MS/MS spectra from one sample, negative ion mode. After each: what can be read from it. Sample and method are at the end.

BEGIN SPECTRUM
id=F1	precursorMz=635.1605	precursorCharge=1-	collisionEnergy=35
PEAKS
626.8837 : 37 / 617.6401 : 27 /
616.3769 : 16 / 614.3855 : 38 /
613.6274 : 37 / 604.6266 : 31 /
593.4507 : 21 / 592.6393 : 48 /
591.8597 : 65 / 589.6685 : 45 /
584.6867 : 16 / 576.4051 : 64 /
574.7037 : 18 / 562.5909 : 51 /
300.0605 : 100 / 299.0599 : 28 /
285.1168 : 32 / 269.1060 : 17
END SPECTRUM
Composition C29H31O16-; not identified further. A better scan would help confirm this. Much of the strong signal is not assigned to this ion. Elutes at 6329 s.

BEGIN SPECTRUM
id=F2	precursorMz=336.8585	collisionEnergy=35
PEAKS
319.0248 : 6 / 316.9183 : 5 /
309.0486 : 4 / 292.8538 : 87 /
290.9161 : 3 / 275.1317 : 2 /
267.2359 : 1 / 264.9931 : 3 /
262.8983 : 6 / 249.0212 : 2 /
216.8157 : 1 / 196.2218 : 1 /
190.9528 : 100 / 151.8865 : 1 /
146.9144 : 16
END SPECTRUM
Reads as inorganic or metal-containing ion. Confidence 0.65. Elutes at 6316 s.

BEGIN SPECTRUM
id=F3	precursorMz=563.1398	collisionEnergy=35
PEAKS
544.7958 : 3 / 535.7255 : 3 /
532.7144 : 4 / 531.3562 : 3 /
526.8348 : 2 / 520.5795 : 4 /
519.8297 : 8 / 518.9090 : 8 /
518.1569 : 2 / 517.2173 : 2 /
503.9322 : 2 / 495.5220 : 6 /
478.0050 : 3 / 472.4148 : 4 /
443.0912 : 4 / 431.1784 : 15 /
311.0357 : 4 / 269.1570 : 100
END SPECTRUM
Composition C26H27O14-; not identified further. A better scan would help confirm this. The spectrum may be mixed. Elutes at 6317 s.

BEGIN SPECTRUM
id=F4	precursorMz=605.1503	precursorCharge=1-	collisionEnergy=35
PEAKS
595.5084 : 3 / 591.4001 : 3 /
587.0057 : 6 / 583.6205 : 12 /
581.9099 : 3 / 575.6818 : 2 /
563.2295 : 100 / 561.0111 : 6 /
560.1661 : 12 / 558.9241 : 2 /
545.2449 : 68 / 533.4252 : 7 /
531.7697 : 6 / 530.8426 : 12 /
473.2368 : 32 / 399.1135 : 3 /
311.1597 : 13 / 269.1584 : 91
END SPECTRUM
Tentative composition C28H29O15-. Much of the strong signal is not assigned to this ion. Elutes at 6342 s.

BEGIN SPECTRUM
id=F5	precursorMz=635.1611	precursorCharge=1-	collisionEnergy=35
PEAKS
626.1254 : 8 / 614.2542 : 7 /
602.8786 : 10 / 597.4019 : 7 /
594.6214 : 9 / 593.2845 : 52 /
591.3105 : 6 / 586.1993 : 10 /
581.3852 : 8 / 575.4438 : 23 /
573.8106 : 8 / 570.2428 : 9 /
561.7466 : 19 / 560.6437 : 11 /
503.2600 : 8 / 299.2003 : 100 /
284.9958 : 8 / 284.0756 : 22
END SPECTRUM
Tentative composition C29H31O16-. Elutes at 6337 s.

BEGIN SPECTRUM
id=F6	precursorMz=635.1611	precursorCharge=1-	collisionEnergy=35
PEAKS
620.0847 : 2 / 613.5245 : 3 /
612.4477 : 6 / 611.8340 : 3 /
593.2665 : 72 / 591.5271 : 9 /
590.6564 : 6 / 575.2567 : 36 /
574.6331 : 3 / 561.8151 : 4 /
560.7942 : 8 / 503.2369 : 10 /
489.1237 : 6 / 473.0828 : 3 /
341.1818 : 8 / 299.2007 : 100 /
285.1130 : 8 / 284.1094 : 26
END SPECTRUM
Tentative composition C29H31O16-. Elutes at 6313 s.

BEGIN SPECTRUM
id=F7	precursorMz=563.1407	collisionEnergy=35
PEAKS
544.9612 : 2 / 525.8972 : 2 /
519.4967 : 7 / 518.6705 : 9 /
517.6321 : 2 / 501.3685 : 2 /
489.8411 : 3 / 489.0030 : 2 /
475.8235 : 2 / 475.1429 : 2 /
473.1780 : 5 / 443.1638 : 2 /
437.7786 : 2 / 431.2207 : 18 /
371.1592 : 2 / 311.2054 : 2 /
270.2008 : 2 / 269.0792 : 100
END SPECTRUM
Composition C26H27O14-; not identified further. A better scan would help confirm this. Much of the strong signal is not assigned to this ion. Elutes at 6314 s.

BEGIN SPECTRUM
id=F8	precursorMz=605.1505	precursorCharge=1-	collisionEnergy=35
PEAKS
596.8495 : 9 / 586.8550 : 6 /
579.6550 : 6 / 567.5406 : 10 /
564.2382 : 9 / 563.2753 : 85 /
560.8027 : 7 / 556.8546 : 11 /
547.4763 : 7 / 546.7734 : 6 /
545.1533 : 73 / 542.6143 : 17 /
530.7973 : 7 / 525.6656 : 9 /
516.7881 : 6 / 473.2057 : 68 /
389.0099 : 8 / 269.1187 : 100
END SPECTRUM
Tentative composition C28H29O15-. Much of the strong signal is not assigned to this ion. Elutes at 6363 s.

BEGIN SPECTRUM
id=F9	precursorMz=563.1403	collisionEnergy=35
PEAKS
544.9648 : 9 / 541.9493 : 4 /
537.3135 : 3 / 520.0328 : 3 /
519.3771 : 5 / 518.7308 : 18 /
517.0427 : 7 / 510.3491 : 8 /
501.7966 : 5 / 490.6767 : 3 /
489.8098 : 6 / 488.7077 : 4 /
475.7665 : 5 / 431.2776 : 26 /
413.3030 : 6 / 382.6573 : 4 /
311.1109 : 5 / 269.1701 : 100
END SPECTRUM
Tentative composition C26H27O14-. A better scan would help confirm this. Much of the strong signal is not assigned to this ion. The spectrum may be mixed. Elutes at 6340 s.

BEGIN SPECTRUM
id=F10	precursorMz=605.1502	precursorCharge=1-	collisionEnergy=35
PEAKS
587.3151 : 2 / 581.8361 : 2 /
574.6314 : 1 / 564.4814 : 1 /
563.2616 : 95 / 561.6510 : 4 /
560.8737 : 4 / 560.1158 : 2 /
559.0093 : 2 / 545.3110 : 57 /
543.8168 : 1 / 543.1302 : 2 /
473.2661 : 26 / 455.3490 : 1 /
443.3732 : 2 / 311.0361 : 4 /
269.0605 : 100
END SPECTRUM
Tentative composition C28H29O15-. Much of the strong signal is not assigned to this ion. Elutes at 6316 s.

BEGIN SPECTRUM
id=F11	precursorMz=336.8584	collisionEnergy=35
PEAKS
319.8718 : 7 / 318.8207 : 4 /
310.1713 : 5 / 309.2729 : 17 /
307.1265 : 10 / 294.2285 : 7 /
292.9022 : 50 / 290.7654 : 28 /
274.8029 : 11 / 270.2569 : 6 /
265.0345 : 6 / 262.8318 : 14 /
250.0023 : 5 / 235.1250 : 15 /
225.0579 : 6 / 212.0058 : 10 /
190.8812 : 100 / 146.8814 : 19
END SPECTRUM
Reads as inorganic or metal-containing ion. A better scan would help confirm this. Confidence 0.78. Elutes at 6320 s.

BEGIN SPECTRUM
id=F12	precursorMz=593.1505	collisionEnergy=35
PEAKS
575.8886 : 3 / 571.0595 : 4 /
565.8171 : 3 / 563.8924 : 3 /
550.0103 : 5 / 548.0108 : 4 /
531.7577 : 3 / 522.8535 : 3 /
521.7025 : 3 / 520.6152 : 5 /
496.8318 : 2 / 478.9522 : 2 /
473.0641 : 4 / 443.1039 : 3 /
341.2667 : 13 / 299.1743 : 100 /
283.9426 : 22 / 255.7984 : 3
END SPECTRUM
Tentative composition C27H29O15-. A better scan would help confirm this. Much of the strong signal is not assigned to this ion. Elutes at 6346 s.

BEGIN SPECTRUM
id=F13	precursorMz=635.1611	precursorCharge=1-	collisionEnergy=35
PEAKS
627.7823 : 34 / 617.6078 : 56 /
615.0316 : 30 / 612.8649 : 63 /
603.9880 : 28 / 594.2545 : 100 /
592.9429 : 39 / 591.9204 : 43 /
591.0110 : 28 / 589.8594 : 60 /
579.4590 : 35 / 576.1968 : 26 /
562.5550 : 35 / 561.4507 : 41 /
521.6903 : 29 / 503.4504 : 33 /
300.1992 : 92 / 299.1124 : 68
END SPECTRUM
Tentative composition C29H31O16-. Much of the strong signal is not assigned to this ion. Elutes at 6323 s.

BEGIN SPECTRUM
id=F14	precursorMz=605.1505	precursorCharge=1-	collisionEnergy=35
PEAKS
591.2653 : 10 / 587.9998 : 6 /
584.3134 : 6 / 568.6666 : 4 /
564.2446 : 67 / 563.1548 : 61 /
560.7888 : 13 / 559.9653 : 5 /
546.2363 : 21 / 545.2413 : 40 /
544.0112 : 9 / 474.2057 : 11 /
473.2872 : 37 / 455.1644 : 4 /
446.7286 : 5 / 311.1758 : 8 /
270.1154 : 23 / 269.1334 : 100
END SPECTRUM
Composition C28H29O15-; not identified further. A better scan would help confirm this. Much of the strong signal is not assigned to this ion. Elutes at 6326 s.

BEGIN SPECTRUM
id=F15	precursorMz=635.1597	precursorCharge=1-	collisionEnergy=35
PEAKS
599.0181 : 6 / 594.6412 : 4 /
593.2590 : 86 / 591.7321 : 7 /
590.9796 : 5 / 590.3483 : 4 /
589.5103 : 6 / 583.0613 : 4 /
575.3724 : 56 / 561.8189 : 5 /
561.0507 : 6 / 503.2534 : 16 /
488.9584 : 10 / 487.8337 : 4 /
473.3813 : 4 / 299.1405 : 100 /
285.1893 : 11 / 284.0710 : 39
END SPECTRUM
Tentative composition C29H31O16-. A better scan would help confirm this. Much of the strong signal is not assigned to this ion. Elutes at 6316 s.

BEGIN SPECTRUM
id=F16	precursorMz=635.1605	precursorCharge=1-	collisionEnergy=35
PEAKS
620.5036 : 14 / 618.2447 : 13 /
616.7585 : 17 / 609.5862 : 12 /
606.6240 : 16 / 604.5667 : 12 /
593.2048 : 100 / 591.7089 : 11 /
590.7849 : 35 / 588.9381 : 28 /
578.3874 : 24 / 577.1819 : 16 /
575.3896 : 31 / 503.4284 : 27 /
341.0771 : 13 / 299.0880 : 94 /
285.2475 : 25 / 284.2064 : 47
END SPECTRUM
Tentative composition C29H31O16-. Much of the strong signal is not assigned to this ion. Elutes at 6340 s.

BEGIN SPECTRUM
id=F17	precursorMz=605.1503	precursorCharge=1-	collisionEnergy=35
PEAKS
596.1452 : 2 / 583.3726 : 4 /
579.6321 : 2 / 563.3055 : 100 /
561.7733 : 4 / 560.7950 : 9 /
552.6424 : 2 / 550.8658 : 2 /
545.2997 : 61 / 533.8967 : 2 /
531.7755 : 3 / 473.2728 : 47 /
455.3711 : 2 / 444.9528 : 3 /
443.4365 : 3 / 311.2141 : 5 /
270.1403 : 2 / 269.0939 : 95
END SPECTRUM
Tentative composition C28H29O15-. A better scan would help confirm this. Much of the strong signal is not assigned to this ion. Elutes at 6336 s.

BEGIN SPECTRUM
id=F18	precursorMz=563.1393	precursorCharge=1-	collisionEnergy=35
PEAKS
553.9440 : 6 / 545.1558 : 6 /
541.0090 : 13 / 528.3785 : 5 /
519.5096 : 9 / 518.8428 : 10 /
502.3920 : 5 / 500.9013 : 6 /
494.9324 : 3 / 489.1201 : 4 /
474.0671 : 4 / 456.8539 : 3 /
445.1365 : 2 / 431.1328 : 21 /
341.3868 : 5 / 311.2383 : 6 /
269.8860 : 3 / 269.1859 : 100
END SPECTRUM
Tentative composition C26H27O14-. A better scan would help confirm this. Much of the strong signal is not assigned to this ion. The spectrum may be mixed. Elutes at 6343 s.

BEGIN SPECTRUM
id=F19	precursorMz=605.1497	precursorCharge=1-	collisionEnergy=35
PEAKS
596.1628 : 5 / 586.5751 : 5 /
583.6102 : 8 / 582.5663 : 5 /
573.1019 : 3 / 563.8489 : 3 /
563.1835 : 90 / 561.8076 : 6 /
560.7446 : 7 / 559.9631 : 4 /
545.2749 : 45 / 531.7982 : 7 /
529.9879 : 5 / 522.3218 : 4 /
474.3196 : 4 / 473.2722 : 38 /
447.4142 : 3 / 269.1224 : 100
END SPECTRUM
Tentative composition C28H29O15-. A better scan would help confirm this. Much of the strong signal is not assigned to this ion. Elutes at 6366 s.

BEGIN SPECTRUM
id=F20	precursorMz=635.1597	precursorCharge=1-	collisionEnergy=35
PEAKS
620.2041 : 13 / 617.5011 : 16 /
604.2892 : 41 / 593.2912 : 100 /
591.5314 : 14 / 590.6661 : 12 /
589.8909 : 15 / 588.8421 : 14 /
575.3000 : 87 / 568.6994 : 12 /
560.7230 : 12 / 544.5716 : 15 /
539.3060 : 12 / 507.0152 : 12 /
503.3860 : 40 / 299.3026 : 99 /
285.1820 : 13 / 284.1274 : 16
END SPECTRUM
Tentative composition C29H31O16-. A better scan would help confirm this. Much of the strong signal is not assigned to this ion. Elutes at 6343 s.

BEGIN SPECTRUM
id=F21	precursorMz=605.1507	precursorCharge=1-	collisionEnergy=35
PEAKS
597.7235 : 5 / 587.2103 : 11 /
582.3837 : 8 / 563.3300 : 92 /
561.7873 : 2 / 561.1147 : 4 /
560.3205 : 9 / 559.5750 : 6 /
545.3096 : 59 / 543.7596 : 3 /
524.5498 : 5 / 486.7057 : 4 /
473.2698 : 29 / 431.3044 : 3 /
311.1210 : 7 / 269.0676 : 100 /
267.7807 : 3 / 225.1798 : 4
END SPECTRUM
Tentative composition C28H29O15-. Much of the strong signal is not assigned to this ion. Elutes at 6339 s.

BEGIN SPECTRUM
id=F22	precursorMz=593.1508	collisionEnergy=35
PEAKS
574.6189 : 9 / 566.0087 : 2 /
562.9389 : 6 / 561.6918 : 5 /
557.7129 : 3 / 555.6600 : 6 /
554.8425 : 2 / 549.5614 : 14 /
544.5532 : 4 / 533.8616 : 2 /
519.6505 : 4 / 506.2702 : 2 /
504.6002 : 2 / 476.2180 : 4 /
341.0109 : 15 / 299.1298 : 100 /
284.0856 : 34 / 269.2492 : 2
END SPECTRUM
Tentative composition C27H29O15-. Confidence 0.85. Elutes at 6348 s.
Structure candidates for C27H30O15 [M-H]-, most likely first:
- kaempferol-3-O-rutinoside, CC1OC(OCC2OC(Oc3c(-c4ccc(O)cc4)oc4cc(O)cc(O)c4c3=O)C(O)C(O)C2O)C(O)C(O)C1O: 0.06
- Saponarin, O=c1cc(-c2ccc(O)cc2)oc2cc(OC3OC(CO)C(O)C(O)C3O)c(C3OC(CO)C(O)C(O)C3O)c(O)c12: 0.04
- Veronicastroside, CC1OC(OC2C(Oc3cc(O)c4c(=O)cc(-c5ccc(O)c(O)c5)oc4c3)OC(CO)C(O)C2O)C(O)C(O)C1O: 0.03
- other: 0.87
Assigned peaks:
- 299.1298 C18H19O4-
- 284.0856 C20H12O2-•

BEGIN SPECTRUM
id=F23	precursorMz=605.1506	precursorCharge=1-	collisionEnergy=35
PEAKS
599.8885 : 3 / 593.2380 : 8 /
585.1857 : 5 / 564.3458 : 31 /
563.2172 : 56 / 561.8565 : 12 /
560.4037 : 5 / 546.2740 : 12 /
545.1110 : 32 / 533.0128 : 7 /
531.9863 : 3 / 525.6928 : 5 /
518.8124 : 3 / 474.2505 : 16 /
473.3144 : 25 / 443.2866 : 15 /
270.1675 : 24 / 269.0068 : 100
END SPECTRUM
Tentative composition C28H29O15-. A better scan would help confirm this. Much of the strong signal is not assigned to this ion. Elutes at 6323 s.

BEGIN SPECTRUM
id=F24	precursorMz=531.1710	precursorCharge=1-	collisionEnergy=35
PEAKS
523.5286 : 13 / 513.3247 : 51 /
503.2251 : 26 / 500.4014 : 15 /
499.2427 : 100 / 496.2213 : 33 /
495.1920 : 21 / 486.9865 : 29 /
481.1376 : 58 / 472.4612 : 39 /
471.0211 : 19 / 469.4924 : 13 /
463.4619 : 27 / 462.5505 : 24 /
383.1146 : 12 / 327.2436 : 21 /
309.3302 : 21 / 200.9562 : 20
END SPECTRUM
Tentative composition C23H31O14-. Much of the strong signal is not assigned to this ion. Elutes at 6300 s.

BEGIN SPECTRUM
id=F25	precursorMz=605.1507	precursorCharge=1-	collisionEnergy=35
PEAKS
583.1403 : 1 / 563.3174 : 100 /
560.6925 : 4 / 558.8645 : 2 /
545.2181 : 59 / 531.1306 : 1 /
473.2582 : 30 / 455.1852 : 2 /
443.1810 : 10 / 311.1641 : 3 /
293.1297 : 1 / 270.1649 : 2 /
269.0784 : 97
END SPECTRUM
Tentative composition C28H29O15-. A better scan would help confirm this. Much of the strong signal is not assigned to this ion. Elutes at 6313 s.

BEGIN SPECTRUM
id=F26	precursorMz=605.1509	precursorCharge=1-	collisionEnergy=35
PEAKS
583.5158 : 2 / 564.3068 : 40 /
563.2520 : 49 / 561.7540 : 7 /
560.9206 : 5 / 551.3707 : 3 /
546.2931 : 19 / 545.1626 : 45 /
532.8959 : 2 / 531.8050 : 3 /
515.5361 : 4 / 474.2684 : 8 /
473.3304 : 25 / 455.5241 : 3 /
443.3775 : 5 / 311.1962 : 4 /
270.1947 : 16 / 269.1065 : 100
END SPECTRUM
Tentative composition C28H29O15-. A better scan would help confirm this. Much of the strong signal is not assigned to this ion. Elutes at 6320 s.

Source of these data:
Listed for the study as a whole: Petroselinum crispum, blank sample
Mass spectrometer: LTQ-FT (Thermo Fisher Scientific)
Sample: organism: Petroselinum crispum; tissue: root; cultivar: Paramount; treatment: cultivation shelf grown, 34S labeled
Title: LC-MS analysis of parsley
